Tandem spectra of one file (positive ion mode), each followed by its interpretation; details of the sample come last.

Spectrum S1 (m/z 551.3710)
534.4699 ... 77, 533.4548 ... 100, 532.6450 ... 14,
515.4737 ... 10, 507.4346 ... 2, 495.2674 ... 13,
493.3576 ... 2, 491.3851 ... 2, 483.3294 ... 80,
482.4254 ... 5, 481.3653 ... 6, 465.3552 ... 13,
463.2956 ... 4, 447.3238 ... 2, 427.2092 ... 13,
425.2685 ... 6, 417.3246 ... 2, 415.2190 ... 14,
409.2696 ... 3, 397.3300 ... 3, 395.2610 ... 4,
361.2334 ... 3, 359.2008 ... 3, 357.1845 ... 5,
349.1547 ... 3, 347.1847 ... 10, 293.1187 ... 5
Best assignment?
The ion is C35H51O5+. This scan alone may not settle the call. Much of the strong signal is not assigned to this ion. tR 679 s.

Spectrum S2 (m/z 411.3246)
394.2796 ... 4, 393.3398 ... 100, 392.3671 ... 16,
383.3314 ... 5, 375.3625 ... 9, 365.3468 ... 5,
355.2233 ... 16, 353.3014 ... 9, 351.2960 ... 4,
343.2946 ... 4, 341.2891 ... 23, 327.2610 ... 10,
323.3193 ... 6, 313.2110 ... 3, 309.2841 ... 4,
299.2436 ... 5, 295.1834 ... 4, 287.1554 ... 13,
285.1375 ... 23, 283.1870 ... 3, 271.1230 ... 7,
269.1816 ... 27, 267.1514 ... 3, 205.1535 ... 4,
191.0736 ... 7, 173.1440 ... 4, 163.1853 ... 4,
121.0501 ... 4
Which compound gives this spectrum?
Ion formula probably C28H43O2+. This scan alone may not settle the call. Much of the strong signal is not assigned to this ion. tR 695 s.

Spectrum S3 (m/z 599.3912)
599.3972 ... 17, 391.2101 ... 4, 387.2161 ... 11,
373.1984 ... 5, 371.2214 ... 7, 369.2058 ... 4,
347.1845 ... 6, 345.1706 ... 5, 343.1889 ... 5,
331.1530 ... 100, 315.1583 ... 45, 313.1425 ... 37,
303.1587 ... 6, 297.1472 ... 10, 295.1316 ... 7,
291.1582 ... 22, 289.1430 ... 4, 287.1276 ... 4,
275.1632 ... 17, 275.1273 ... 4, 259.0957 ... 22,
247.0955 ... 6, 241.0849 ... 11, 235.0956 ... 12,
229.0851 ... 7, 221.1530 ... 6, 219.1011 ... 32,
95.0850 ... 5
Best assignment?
Ion formula probably C36H55O7+. Another ion of the same compound would help confirm this. Confidence 0.64. tR 695 s.
Peak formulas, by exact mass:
- 95.0850 C7H11+
- 219.1011 C13H15O3+
- 221.1530 C14H21O2+
- 229.0851 C14H13O3+
- 235.0956 C13H15O4+
- 241.0849 C15H13O3+
- 247.0955 C14H15O4+
- 259.0957 C15H15O4+
- 275.1273 C16H19O4+
- 275.1632 C17H23O3+
- 287.1276 C17H19O4+
- 289.1430 C17H21O4+
- 291.1582 C17H23O4+
- 295.1316 C19H19O3+
- 297.1472 C19H21O3+
- 303.1587 C18H23O4+
- 313.1425 C19H21O4+
- 315.1583 C19H23O4+
- 331.1530 C19H23O5+
- 343.1889 C21H27O4+
- 347.1845 C20H27O5+
- 369.2058 C23H29O4+
- 371.2214 C23H31O4+
- 373.1984 C22H29O5+
- 387.2161 C23H31O5+
- 391.2101 C22H31O6+
- 599.3972 C36H55O7+ precursor

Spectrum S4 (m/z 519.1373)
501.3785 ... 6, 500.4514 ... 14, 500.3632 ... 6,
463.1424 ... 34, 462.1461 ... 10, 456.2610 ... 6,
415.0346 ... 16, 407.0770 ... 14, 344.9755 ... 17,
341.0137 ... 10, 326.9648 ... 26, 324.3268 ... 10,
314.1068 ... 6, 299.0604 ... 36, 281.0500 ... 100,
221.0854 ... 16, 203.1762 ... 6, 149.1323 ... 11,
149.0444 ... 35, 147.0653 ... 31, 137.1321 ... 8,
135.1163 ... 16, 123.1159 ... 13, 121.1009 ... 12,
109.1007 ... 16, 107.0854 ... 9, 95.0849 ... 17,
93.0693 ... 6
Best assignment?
Fragments with one fitting formula: 149.1323 C11H17+, 137.1321 C10H17+, 135.1163 C10H15+, 123.1159 C9H15+, 121.1009 C9H13+, 109.1007 C8H13+, 107.0854 C8H11+, 95.0849 C7H11+, 93.0693 C7H9+. No confident formula. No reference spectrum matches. tR 683 s.

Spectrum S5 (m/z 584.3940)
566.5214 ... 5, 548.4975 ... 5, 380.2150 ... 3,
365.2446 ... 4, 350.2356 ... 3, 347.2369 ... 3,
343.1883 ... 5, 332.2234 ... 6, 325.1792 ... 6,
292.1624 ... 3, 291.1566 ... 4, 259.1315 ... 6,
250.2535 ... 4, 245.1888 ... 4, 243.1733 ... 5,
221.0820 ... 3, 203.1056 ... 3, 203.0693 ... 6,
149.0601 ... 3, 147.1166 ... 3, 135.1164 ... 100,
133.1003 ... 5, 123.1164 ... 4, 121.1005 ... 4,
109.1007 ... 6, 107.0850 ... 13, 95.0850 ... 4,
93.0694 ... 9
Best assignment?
Fragments with one fitting formula: 135.1164 C10H15+, 109.1007 C8H13+, 107.0850 C8H11+, 93.0694 C7H9+. Tentative formulas, best first: C35H54NO6+ (80% of fragment height). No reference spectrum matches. tR 700 s.

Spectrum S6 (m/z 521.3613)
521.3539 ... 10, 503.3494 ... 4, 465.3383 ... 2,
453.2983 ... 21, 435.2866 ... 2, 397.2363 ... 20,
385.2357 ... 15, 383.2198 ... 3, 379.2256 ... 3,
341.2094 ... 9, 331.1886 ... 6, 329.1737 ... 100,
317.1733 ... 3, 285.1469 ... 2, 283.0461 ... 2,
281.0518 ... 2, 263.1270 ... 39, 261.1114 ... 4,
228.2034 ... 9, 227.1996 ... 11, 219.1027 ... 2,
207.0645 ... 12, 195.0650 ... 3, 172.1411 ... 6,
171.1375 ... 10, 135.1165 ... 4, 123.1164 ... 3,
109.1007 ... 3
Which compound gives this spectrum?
Precursor loses C5H8 to 453.2983. Tentative formulas, best first: C34H49O4+ (92% of fragment height). Assuming C34H49O4+: fragments: 453.2983 C29H41O4+, 397.2363 C25H33O4+, 385.2357 C24H33O4+, 341.2094 C22H29O3+, 331.1886 C20H27O4+, 329.1737 C20H25O4+, 263.1270 C15H19O4+, 261.1114 C15H17O4+, 227.1996 C14H27O2+, 207.0645 C11H11O4+, 171.1375 C10H19O2+, 135.1165 C10H15+. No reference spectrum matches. tR 685 s.

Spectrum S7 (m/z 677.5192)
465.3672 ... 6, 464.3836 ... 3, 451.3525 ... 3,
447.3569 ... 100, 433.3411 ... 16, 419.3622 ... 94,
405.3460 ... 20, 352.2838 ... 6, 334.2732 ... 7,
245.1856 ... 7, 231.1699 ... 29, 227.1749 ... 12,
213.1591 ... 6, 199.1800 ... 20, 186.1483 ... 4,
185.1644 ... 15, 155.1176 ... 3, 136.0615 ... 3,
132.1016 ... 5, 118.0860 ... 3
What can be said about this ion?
Fragments with one fitting formula: 132.1016 C6H14NO2+. Tentative formulas, best first: C36H74N2O7P+ (98% of fragment height); C38H69N4O6+ (98% of fragment height). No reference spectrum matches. tR 694 s.

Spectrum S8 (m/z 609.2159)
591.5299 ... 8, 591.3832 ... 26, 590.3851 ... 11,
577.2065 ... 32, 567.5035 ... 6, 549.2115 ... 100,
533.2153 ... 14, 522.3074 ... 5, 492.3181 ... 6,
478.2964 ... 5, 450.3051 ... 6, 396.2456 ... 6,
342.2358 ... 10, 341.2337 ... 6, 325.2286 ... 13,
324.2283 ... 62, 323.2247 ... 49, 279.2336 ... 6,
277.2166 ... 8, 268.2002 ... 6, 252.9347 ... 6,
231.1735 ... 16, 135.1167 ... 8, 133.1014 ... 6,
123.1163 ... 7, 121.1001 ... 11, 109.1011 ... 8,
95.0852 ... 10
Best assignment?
Fragments with one fitting formula: 135.1167 C10H15+, 133.1014 C10H13+, 123.1163 C9H15+, 121.1001 C9H13+, 109.1011 C8H13+, 95.0852 C7H11+. No confident formula. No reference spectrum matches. tR 691 s.

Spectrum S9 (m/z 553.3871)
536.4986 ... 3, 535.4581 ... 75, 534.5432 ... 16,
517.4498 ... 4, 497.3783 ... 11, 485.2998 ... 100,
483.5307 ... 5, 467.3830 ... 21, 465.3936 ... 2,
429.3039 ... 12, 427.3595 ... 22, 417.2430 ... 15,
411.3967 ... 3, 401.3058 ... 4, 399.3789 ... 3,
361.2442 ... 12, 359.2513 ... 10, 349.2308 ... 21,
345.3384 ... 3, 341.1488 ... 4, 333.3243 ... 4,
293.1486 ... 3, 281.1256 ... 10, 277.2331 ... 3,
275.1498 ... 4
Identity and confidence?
The ion is C35H53O5+. This scan alone may not settle the call. Much of the strong signal is not assigned to this ion. tR 687 s.

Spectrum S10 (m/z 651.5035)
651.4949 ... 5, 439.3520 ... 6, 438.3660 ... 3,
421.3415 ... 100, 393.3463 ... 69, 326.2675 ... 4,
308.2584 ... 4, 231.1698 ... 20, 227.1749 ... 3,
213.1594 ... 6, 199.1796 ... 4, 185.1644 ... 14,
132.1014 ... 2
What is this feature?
Ion formula probably C36H67N4O6+. Confidence 0.64. tR 684 s.
Peak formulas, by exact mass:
- 185.1644 C10H21N2O+
- 199.1796 C11H23N2O+
- 213.1594 C11H21N2O2+
- 231.1698 C11H23N2O3+
- 308.2584 C19H34NO2+
- 393.3463 C24H45N2O2+
- 421.3415 C25H45N2O3+
- 439.3520 C25H47N2O4+

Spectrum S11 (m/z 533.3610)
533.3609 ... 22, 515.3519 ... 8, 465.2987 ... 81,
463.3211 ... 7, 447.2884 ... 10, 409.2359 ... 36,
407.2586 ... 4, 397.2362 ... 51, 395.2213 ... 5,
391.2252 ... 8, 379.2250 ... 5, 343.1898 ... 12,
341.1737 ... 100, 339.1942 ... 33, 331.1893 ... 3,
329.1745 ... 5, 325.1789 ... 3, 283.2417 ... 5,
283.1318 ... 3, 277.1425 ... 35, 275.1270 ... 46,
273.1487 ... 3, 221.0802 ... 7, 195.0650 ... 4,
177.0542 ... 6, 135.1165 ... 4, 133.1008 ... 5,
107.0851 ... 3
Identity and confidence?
Ion formula probably C35H49O4+. Confidence 0.87. tR 693 s.
Peak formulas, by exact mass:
- 133.1008 C10H13+
- 177.0542 C10H9O3+
- 221.0802 C12H13O4+
- 275.1270 C16H19O4+
- 277.1425 C16H21O4+
- 283.2417 C21H31+
- 329.1745 C20H25O4+
- 339.1942 C22H27O3+
- 341.1737 C21H25O4+
- 343.1898 C21H27O4+
- 379.2250 C25H31O3+
- 391.2252 C26H31O3+
- 395.2213 C25H31O4+
- 397.2362 C25H33O4+
- 409.2359 C26H33O4+
- 447.2884 C30H39O3+ loss of C5H10O
- 463.3211 C31H43O3+ loss of C4H6O
- 465.2987 C30H41O4+ loss of C5H8
- 515.3519 C35H47O3+ loss of H2O
- 533.3609 C35H49O4+ precursor

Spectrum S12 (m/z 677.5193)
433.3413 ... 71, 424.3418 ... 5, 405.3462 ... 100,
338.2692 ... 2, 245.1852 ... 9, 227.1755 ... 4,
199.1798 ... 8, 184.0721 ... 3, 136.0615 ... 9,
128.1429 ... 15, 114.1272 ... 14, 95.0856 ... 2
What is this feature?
Fragments with one fitting formula: 128.1429 C8H18N+, 114.1272 C7H16N+. Tentative formulas, best first: C36H74N2O7P+ (94% of fragment height). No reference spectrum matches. tR 677 s.

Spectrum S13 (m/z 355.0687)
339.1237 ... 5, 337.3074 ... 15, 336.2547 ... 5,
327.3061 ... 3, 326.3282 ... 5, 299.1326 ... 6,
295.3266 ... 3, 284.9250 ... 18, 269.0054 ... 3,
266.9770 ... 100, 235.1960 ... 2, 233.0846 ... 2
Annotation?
Likely inorganic or metal-containing ion. This scan alone may not settle the call. Confidence 0.78. tR 687 s.

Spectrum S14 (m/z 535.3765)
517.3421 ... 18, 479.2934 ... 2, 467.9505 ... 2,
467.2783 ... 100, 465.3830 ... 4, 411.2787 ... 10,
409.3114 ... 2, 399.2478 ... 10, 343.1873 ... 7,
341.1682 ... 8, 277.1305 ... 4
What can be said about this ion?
Ion formula probably C35H51O4+. This scan alone may not settle the call. Much of the strong signal is not assigned to this ion. tR 693 s.

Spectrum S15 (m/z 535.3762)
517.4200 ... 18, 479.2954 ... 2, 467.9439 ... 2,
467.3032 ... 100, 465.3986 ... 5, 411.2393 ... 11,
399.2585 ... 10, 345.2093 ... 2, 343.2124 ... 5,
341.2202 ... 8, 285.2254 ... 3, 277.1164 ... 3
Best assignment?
Ion formula probably C35H51O4+. This scan alone may not settle the call. Much of the strong signal is not assigned to this ion. tR 702 s.

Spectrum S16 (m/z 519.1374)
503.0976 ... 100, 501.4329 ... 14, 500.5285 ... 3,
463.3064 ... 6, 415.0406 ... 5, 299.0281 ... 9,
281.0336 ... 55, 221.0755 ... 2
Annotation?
Likely siloxane background ion. This scan alone may not settle the call. Confidence 0.93. tR 693 s.

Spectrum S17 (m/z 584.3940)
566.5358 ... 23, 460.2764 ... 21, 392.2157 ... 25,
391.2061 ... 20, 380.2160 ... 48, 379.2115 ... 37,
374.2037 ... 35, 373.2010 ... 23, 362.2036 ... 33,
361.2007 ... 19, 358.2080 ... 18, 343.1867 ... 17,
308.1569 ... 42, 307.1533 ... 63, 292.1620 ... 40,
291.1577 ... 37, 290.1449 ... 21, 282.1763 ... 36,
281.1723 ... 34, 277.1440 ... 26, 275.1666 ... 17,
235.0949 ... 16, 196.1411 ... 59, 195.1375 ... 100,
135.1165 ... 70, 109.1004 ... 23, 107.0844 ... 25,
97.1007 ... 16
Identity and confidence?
Fragments with one fitting formula: 135.1165 C10H15+, 109.1004 C8H13+, 107.0844 C8H11+, 97.1007 C7H13+. No confident formula. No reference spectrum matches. tR 681 s.

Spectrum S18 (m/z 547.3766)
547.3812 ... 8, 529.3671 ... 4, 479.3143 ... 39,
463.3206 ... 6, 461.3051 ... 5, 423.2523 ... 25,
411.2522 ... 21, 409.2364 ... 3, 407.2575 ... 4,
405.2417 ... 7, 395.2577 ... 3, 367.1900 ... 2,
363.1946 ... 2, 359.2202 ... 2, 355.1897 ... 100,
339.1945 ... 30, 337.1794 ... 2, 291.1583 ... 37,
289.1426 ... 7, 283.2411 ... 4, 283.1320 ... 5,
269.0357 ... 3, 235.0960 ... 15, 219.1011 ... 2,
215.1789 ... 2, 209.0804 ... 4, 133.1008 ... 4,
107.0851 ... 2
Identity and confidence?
Precursor loses C5H8 to 479.3143. Tentative formulas, best first: C36H51O4+ (97% of fragment height). Assuming C36H51O4+: fragment formulas: 529.3671 C36H49O3+, 479.3143 C31H43O4+, 463.3206 C31H43O3+, 461.3051 C31H41O3+, 423.2523 C27H35O4+, 411.2522 C26H35O4+, 405.2417 C27H33O3+, 355.1897 C22H27O4+, 339.1945 C22H27O3+, 291.1583 C17H23O4+, 289.1426 C17H21O4+, 283.1320 C18H19O3+, 235.0960 C13H15O4+, 133.1008 C10H13+. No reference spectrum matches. tR 698 s.

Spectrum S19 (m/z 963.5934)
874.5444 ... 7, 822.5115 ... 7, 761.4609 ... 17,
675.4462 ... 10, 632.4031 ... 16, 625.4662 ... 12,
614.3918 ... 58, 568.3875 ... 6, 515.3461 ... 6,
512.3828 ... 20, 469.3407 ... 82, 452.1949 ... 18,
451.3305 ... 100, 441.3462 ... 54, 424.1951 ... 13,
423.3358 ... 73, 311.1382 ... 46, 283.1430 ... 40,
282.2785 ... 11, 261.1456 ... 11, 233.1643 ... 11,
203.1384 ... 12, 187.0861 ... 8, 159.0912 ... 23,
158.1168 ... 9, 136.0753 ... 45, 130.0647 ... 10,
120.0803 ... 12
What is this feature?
Fragments with one fitting formula: 159.0912 C10H11N2+, 158.1168 C8H16NO2+, 136.0753 C8H10NO+, 130.0647 C9H8N+, 120.0803 C8H10N+. Possible markers: 159.0912 (tryptophan immonium), 136.0753 (tyrosine immonium). No confident formula. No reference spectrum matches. tR 699 s.

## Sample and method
Source given for the study: soil microbial community
Instrument: LTQ Orbitrap Velos Pro
Sample: material: arid grassland soil; time: 20 min after wet-up; treatment: rewetting with water to 19% gravimetric water; method: LC-MS/MS positive mode, reversed-phase lipidomics
Title: Influence of drought and wet-up on the soil lipidome (PNNL Soils SFA)
Tags: soil lipidomics, drought, wet-up
